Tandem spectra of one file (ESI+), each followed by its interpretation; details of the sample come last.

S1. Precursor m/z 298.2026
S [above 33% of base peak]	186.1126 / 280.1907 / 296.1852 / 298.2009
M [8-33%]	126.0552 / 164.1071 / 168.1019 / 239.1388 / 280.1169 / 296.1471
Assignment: Ion C16H28NO4+, likely [M+H]+ of C16H27NO4; structure open. Elutes at 160 s.

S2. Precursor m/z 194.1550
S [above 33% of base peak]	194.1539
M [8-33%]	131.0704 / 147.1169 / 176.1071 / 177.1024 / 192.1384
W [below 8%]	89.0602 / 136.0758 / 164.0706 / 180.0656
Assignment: Ion formula probably C12H20NO+. The call may need more than this one scan. Elutes at 160 s.

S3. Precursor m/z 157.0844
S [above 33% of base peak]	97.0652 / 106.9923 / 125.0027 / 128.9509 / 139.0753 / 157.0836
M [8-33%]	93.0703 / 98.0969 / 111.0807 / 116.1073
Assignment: Not annotated. Elutes at 160 s.

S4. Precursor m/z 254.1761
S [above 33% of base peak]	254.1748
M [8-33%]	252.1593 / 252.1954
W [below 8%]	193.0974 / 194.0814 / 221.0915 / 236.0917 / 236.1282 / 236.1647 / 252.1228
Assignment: Ion C14H24NO3+, likely [M+H]+ of C14H23NO3; structure open. Elutes at 161 s.

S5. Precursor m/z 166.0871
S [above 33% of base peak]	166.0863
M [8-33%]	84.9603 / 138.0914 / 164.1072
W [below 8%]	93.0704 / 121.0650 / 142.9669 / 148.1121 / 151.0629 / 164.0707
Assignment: Ion C9H12NO2+, likely [M+H]+ of C9H11NO2; structure open. Elutes at 162 s.

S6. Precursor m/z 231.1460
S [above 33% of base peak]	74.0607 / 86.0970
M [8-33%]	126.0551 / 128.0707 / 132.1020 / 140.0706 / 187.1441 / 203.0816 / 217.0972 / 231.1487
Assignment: Ion formula probably C9H19N4O3+. Confidence 0.56. Elutes at 162 s.
Fragment ions: 140.0706 C7H10NO2+ (C2H9N3O lost) | 132.1020 C6H14NO2+ (C3H5N3O lost) | 128.0707 C6H10NO2+ (C3H9N3O lost) | 126.0551 C6H8NO2+ (C3H11N3O lost) | 86.0970 C5H12N+ (C4H7N3O3 lost) | 74.0607 C3H8NO+ (C6H11N3O2 lost)

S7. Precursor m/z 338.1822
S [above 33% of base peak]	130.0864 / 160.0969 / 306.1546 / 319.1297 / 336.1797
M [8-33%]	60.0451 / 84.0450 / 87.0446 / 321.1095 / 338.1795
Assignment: Ion formula probably C14H28NO8+. The call may need more than this one scan. Confidence 0.69. Elutes at 162 s.
Fragment ions: 338.1795 C14H28NO8+ precursor | 306.1546 C13H24NO7+ (CH4O lost) | 160.0969 C7H14NO3+ (C7H14O5 lost) | 130.0864 C6H12NO2+ | 87.0446 C4H7O2+ | 84.0450 C4H6NO+ | 60.0451 C2H6NO+

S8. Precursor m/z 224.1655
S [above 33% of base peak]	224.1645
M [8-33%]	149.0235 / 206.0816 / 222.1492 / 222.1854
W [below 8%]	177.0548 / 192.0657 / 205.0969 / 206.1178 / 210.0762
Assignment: Ion C13H22NO2+, likely [M+H]+ of C13H21NO2; structure open. Elutes at 162 s.

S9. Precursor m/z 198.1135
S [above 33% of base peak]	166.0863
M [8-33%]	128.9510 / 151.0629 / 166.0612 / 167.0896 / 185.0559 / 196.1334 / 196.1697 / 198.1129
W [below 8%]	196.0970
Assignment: Ion C10H16NO3+, likely [M+H]+ of C10H15NO3; structure open. Confidence 0.86. Elutes at 162 s.
Fragment ions: 198.1129 C10H16NO3+ precursor | 166.0863 C9H12NO2+ (CH4O lost)

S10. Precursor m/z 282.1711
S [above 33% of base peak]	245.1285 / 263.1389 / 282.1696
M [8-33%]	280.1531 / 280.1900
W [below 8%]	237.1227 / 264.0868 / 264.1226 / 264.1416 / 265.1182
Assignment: Ion formula probably C15H24NO4+. Elutes at 163 s.

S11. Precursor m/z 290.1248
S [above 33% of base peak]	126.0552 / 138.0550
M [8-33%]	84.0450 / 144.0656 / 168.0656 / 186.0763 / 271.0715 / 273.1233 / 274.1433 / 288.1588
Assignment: Ion C12H20NO7+, likely [M+H]+ of C12H19NO7; structure open. Confidence 0.74. Elutes at 163 s.
Candidates for C12H19NO7 [M+H]+, with the chance of each: 0.11 CC(=O)N(C(=O)C1CC1)C1C(O)OC(CO)C(O)C1O (in silico) | 0.03 C=C(C)C(=O)N(C(C)=O)C1C(O)OC(CO)C(O)C1O (in silico) | 0.86 other
Fragment ions: 186.0763 C8H12NO4+ (C4H8O3 lost) | 168.0656 C8H10NO3+ (C4H10O4 lost) | 144.0656 C6H10NO3+ (C6H10O4 lost) | 138.0550 C7H8NO2+ (C5H12O5 lost) | 126.0552 C6H8NO2+ (C6H12O5 lost) | 84.0450 C4H6NO+

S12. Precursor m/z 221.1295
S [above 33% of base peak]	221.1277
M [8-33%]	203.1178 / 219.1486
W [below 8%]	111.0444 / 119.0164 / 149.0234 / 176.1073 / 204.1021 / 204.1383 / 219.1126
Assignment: Ion C12H17N2O2+, likely [M+H]+ of C12H16N2O2; structure open. Confidence 0.78. Elutes at 164 s.
Fragment ions: 221.1277 C12H17N2O2+ precursor | 204.1021 C12H14NO2+ (NH3 lost) | 203.1178 C12H15N2O+ (H2O lost) | 176.1073 C11H14NO+ (CH3NO lost) | 111.0444 C6H7O2+ (C6H10N2 lost)

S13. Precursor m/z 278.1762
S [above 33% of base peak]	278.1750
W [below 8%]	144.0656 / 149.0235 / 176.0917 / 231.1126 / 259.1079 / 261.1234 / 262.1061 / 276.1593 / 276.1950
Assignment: Ion formula probably C16H24NO3+. Elutes at 164 s.

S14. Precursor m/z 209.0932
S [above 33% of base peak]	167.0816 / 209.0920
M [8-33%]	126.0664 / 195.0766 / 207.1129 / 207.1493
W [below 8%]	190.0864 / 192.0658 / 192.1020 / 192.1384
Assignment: Ion formula probably C10H13N2O3+. Confidence 0.89. Elutes at 165 s.
Fragment ions: 209.0920 C10H13N2O3+ precursor | 195.0766 C9H11N2O3+ (CH2 lost) | 192.0658 C10H10NO3+ (NH3 lost) | 167.0816 C8H11N2O2+ (C2H2O lost)

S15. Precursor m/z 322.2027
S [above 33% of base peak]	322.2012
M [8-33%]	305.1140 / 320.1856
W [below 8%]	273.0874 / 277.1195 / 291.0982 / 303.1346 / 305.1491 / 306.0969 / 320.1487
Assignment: Ion formula probably C18H28NO4+. The call may need more than this one scan. Elutes at 165 s.

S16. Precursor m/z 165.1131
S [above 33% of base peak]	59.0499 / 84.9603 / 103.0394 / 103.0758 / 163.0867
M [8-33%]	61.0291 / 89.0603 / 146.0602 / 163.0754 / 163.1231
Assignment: Ion C7H17O4+, likely [M+H]+ of C7H16O4; structure open. Elutes at 165 s.

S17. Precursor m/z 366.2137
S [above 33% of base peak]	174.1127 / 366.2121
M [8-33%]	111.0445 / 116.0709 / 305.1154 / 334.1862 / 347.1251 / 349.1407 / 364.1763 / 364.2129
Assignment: Neutral losses: CH4O to 334.1862. Small ions: 116.0709 C5H10NO2+, 111.0445 C6H7O2+. Elutes at 166 s.

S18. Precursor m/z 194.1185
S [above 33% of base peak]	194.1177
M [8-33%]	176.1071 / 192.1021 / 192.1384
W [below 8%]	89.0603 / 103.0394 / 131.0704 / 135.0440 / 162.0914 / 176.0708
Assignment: Ion C11H16NO2+, likely [M+H]+ of C11H15NO2; structure open. Confidence 0.84. Elutes at 166 s.
Fragment ions: 194.1177 C11H16NO2+ precursor | 176.1071 C11H14NO+ (H2O lost) | 162.0914 C10H12NO+ (CH4O lost) | 135.0440 C8H7O2+ (C3H9N lost)

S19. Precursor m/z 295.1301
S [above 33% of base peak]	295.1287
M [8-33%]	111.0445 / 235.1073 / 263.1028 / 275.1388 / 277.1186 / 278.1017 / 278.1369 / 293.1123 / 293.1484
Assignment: Ion C14H19N2O5+, likely [M+H]+ of C14H18N2O5; structure open. Confidence 0.81. Elutes at 166 s.
Fragment ions: 295.1287 C14H19N2O5+ precursor | 278.1017 C14H16NO5+ (NH3 lost) | 277.1186 C14H17N2O4+ (H2O lost) | 263.1028 C13H15N2O4+ (CH4O lost) | 235.1073 C12H15N2O3+ (C2H4O2 lost) | 111.0445 C6H7O2+ (C8H12N2O3 lost)

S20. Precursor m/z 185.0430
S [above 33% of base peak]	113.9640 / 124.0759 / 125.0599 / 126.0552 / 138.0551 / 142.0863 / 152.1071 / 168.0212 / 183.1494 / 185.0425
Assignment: Ion formula C6H10NaO5+; adduct and structure open. This ion alone may not settle the call. Some main peaks are unassigned, so the spectrum may be mixed. Elutes at 166 s.

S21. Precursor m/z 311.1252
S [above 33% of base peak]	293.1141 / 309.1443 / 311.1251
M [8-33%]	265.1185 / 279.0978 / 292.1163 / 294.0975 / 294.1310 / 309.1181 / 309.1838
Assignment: Ion C14H19N2O6+, likely [M+H]+ of C14H18N2O6; structure open. This scan alone may not settle the call. Confidence 0.81. Elutes at 168 s.
Candidates for C14H18N2O6 [M+H]+, with the chance of each: 0.10 NC(=O)CCC(NC(Cc1ccc(O)cc1)C(=O)O)C(=O)O | 0.90 other
Fragment ions: 311.1251 C14H19N2O6+ precursor | 294.0975 C14H16NO6+ (NH3 lost) | 293.1141 C14H17N2O5+ (H2O lost) | 279.0978 C13H15N2O5+ (CH4O lost) | 265.1185 C13H17N2O4+ (CH2O2 lost)

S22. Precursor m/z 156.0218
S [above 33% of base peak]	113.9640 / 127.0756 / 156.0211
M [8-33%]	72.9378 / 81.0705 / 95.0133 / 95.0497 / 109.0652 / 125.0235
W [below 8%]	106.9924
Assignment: Small ions: 95.0497 C6H7O+. Elutes at 169 s.

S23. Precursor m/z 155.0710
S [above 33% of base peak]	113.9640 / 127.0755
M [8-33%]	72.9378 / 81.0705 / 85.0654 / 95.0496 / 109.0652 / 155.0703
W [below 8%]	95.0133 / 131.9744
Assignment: Ion C8H11O3+, likely [M+H]+ of C8H10O3; structure open. Confidence 0.72. Elutes at 169 s.
Fragment ions: 155.0703 C8H11O3+ precursor | 127.0755 C7H11O2+ (CO lost) | 109.0652 C7H9O+ (CH2O2 lost) | 95.0496 C6H7O+ (C2H4O2 lost) | 95.0133 C5H3O2+ (C3H8O lost) | 85.0654 C5H9O+ (C3H2O2 lost) | 81.0705 C6H9+ (C2H2O3 lost)

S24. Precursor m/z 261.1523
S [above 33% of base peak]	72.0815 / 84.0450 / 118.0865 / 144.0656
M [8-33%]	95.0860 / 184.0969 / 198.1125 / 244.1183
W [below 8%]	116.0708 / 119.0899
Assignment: Small ions: 118.0865 C5H12NO2+, 95.0860 C7H11+, 72.0815 C4H10N+. Elutes at 170 s.

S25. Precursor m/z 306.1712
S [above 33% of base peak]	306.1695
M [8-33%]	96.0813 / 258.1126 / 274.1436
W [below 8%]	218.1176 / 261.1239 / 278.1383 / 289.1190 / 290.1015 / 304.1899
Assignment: Ion C17H24NO4+, likely [M+H]+ of C17H23NO4; structure open. Confidence 0.71. Elutes at 171 s.
Candidates for C17H23NO4 [M+H]+, with the chance of each: 0.13 COC1CC=C2CCN3CCCC4(O)COC(=O)C=C4C23C1 | 0.03 COC1CC=C2CCN3CCCC4(CO)OC(=O)C=C4C23C1 | 0.84 other
Fragment ions: 306.1695 C17H24NO4+ precursor | 278.1383 C15H20NO4+ (C2H4 lost) | 274.1436 C16H20NO3+ (CH4O lost) | 258.1126 C15H16NO3+ (C2H8O lost) | 218.1176 C13H16NO2+ (C4H8O2 lost) | 96.0813 C6H10N+

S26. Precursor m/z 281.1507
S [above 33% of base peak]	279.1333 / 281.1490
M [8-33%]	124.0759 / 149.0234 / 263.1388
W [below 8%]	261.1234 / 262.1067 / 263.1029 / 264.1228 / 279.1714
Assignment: Ion C14H21N2O4+, likely [M+H]+ of C14H20N2O4; structure open. Elutes at 171 s.

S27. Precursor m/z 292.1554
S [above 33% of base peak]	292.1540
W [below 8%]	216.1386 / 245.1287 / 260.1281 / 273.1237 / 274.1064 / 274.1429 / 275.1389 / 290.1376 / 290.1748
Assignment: Ion formula probably C16H22NO4+. The call may need more than this one scan. Elutes at 171 s.

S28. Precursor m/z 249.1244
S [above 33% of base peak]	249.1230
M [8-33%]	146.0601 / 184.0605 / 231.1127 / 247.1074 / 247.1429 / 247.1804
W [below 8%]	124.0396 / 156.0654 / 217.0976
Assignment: Ion C13H17N2O3+, likely [M+H]+ of C13H16N2O3; structure open. Confidence 0.83. Elutes at 171 s.
Fragment ions: 249.1230 C13H17N2O3+ precursor | 231.1127 C13H15N2O2+ (H2O lost) | 217.0976 C12H13N2O2+ (CH4O lost) | 156.0654 C7H10NO3+ (C6H7N lost) | 146.0601 C9H8NO+ (C4H9NO2 lost) | 124.0396 C6H6NO2+ (C7H11NO lost)

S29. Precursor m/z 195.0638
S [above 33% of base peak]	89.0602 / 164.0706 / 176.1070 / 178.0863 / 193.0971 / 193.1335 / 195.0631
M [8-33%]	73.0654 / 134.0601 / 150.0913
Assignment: Small ions: 89.0602 C4H9O2+, 73.0654 C4H9O+. Possible markers: 89.0602 (polyethylene glycol unit). Elutes at 171 s.

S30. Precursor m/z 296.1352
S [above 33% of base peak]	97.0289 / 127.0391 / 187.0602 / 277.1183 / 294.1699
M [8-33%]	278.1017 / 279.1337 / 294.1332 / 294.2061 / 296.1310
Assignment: No confident match or formula. Elutes at 172 s.

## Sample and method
Listed for the study as a whole: Synechococcus, environmental samples
Instrument: Q Exactive HF-X
Preparation in this study: Solid-phase extracted (PPL) marine DOM samples; LC-MS/MS on Q Exactive HF-X, positive ionisation, MS2 acquisition.
Method: positive mode, MS2, Q Exactive HF-X
Study: DOM Interlab-LCMS 2021 - lab 18
